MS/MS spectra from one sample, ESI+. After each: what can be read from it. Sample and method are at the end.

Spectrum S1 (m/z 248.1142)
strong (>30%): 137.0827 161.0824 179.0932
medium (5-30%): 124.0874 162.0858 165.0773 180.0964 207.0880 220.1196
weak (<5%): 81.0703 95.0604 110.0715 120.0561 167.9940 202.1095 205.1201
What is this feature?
Tentative composition C11H14N5O2+. Estimated probability 0.61. RT = 7.8 min.
Peak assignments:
220.1196 = C10H14N5O+ (loss of CO)
207.0880 = C9H11N4O2+ (loss of C2H3N)
202.1095 = C10H12N5+ (loss of CH2O2)
179.0932 = C8H11N4O+ (loss of C3H3NO)
165.0773 = C7H9N4O+ (loss of C4H5NO)
161.0824 = C8H9N4+ (loss of C3H5NO2)
137.0827 = C6H9N4+
124.0874 = C6H10N3+
120.0561 = C6H6N3+
95.0604 = C5H7N2+

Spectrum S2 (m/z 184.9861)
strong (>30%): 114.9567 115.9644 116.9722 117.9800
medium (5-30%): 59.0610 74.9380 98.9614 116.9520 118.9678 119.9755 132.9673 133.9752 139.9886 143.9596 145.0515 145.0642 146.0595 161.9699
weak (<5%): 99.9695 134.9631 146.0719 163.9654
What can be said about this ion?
Reads as inorganic or metal-containing ion. Estimated probability 0.80. RT = 7.7 min

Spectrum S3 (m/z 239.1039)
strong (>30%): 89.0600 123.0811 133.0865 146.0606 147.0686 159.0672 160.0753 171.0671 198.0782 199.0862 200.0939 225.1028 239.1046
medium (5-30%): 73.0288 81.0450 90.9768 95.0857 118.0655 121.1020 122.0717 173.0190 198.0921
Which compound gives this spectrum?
Fragments with one fitting formula: 171.0671 C9H7N4+, 159.0672 C8H7N4+, 133.0865 C6H13O3+, 123.0811 C8H11O+, 122.0717 C6H8N3+, 118.0655 C8H8N+, 95.0857 C7H11+, 89.0600 C4H9O2+, 81.0450 C4H5N2+, 73.0288 C3H5O2+. No confident formula. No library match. RT = 7.8 min

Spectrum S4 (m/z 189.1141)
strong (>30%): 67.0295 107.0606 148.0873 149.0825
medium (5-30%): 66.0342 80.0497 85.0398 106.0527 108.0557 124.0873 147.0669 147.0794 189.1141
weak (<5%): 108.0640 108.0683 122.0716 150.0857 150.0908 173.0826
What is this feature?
Tentative composition C10H13N4+. A better scan would help confirm this. Estimated probability 0.73. RT = 7.7 min.
Peak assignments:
189.1141 = precursor
173.0826 = C9H9N4+ (loss of CH4)
149.0825 = C7H9N4+ (loss of C3H4)
148.0873 = C8H10N3+ (loss of C2H3N)
147.0669 = C7H7N4+ (loss of C3H6)
124.0873 = C6H10N3+ (loss of C4H3N)
122.0716 = C6H8N3+ (loss of C4H5N)
108.0557 = C5H6N3+ (loss of C5H7N)
107.0606 = C6H7N2+ (loss of C4H6N2)
80.0497 = C5H6N+
67.0295 = C3H3N2+
66.0342 = C4H4N+

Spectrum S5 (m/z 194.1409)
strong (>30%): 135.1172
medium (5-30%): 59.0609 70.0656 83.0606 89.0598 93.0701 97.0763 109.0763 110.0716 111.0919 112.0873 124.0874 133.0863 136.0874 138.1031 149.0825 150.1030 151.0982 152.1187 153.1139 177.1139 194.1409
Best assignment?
Tentative composition C9H16N5+. Another ion of the same compound would help confirm this. Estimated probability 0.86. RT = 7.7 min.
Peak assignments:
194.1409 = precursor
153.1139 = C7H13N4+ (loss of C2H3N)
152.1187 = C8H14N3+ (loss of CH2N2)
151.0982 = C7H11N4+ (loss of C2H5N)
150.1030 = C8H12N3+ (loss of CH4N2)
149.0825 = C7H9N4+ (loss of C2H7N)
138.1031 = C7H12N3+ (loss of C2H4N2)
136.0874 = C7H10N3+ (loss of C2H6N2)
124.0874 = C6H10N3+ (loss of C3H6N2)
112.0873 = C5H10N3+ (loss of C4H6N2)
111.0919 = C6H11N2+ (loss of C3H5N3)
110.0716 = C5H8N3+ (loss of C4H8N2)
109.0763 = C6H9N2+ (loss of C3H7N3)
97.0763 = C5H9N2+ (loss of C4H7N3)
83.0606 = C4H7N2+
70.0656 = C4H8N+
59.0609 = C2H7N2+

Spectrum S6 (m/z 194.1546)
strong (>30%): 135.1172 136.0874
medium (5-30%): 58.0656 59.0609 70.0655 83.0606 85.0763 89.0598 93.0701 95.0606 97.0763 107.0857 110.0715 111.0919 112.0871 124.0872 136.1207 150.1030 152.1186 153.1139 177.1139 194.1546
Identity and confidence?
Tentative composition C12H20NO+. This spectrum alone may not be enough to confirm it. RT = 7.9 min

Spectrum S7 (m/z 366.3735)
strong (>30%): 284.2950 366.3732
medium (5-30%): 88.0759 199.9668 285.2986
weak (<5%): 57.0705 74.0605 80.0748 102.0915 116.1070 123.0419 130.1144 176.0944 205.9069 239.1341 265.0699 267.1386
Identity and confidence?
Likely formula C24H47NO ([M+H]+, ion C24H48NO+). A better scan would help confirm this. Estimated probability 0.91. RT = 7.9 min.
Peak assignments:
366.3732 = precursor
284.2950 = C18H38NO+ (loss of C6H10)
102.0915 = C5H12NO+
88.0759 = C4H10NO+
74.0605 = C3H8NO+
Possible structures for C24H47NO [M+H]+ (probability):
N-cyclohexyloctadecanamide, CCCCCCCCCCCCCCCCCC(=O)NC1CCCCC1 0.43
something else 0.57

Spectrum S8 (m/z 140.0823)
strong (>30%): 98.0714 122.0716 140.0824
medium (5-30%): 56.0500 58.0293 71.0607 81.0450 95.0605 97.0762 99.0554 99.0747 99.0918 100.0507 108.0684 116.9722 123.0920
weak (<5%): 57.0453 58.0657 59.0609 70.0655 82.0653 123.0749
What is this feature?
Likely formula C6H9N3O ([M+H]+, ion C6H10N3O+). Estimated probability 0.85. RT = 7.7 min.
Peak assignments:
140.0824 = precursor
122.0716 = C6H8N3+ (loss of H2O)
100.0507 = C3H6N3O+ (loss of C3H4)
99.0554 = C4H7N2O+ (loss of C2H3N)
98.0714 = C4H8N3+ (loss of C2H2O)
97.0762 = C5H9N2+ (loss of HNCO)
95.0605 = C5H7N2+ (loss of CH3NO)
82.0653 = C5H8N+ (loss of CH2N2O)
81.0450 = C4H5N2+ (loss of C2H5NO)
71.0607 = C3H7N2+ (loss of C3H3NO)
58.0293 = C2H4NO+ (loss of C4H6N2)
56.0500 = C3H6N+ (loss of C3H4N2O)

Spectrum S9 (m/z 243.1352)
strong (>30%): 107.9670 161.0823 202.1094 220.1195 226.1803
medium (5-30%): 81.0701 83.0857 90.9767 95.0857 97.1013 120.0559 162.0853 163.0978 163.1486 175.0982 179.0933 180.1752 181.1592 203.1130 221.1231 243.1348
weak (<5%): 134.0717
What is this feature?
Ion formula C12H15N6+; adduct and structure open. Another ion of the same compound would help confirm this. Much of the strong signal is not assigned to this ion. RT = 7.7 min

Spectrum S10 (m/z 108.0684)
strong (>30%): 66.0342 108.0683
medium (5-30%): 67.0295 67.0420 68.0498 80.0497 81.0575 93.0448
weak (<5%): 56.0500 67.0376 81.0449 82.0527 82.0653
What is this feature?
Losses from the precursor: HCN to 81.0575. Fragments with one fitting formula: 93.0448 C5H5N2+, 80.0497 C5H6N+, 68.0498 C4H6N+, 67.0295 C3H3N2+, 66.0342 C4H4N+. No confident formula. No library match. RT = 7.8 min

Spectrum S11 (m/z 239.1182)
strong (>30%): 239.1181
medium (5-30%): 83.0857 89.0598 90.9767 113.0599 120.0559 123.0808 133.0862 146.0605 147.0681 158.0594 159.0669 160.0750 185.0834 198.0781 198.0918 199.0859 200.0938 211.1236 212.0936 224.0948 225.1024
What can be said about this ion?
Tentative composition C15H15N2O+. A better scan would help confirm this. RT = 7.7 min

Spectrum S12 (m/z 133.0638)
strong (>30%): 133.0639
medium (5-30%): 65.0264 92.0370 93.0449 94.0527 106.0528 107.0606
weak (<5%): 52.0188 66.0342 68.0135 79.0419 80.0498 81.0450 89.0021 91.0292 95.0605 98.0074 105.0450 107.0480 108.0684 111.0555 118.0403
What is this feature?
Losses from the precursor: HCN to 106.0528. Fragments with one fitting formula: 118.0403 C6H4N3+, 105.0450 C6H5N2+, 93.0449 C5H5N2+, 91.0292 C5H3N2+, 66.0342 C4H4N+. No confident formula. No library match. RT = 7.7 min

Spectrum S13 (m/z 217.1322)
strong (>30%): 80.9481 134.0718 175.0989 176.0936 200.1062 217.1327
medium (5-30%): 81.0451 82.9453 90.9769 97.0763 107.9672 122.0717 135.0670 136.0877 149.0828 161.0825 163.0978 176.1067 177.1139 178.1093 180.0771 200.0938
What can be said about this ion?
Losses from the precursor: NH3 to 200.1062. Fragments with one fitting formula: 163.0978 C8H11N4+, 161.0825 C8H9N4+, 149.0828 C7H9N4+, 97.0763 C5H9N2+, 81.0451 C4H5N2+. No confident formula. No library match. RT = 7.6 min

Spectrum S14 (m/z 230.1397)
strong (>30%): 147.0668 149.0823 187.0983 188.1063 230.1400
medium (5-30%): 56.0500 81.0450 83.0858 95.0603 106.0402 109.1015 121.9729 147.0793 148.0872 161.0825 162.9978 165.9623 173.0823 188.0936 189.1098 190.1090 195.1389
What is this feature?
Tentative composition C12H16N5+. This spectrum alone may not be enough to confirm it. Estimated probability 0.59. RT = 7.7 min.
Peak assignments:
230.1400 = precursor
188.1063 = C10H12N4+•
188.0936 = C9H10N5+ (loss of C3H6)
187.0983 = C10H11N4+ (loss of C2H5N)
173.0823 = C9H9N4+ (loss of C3H7N)
161.0825 = C8H9N4+ (loss of C4H7N)
149.0823 = C7H9N4+ (loss of C5H7N)
148.0872 = C8H10N3+ (loss of C4H6N2)
147.0668 = C7H7N4+ (loss of C5H9N)
109.1015 = C8H13+
106.0402 = C5H4N3+
95.0603 = C5H7N2+
83.0858 = C6H11+
81.0450 = C4H5N2+
56.0500 = C3H6N+

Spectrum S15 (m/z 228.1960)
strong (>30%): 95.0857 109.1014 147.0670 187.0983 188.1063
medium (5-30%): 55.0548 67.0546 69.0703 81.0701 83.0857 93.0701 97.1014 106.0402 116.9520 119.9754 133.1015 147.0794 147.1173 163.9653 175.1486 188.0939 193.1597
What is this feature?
Tentative composition C13H26NO2+. Much of the strong signal is not assigned to this ion. RT = 7.7 min

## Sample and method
Species: Homo sapiens
Instrument: Q Exactive
Preparation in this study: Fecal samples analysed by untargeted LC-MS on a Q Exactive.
Material: feces
Clinical group: inflammatory bowel disease
Dataset: IBD Stool Samples Metabolomics
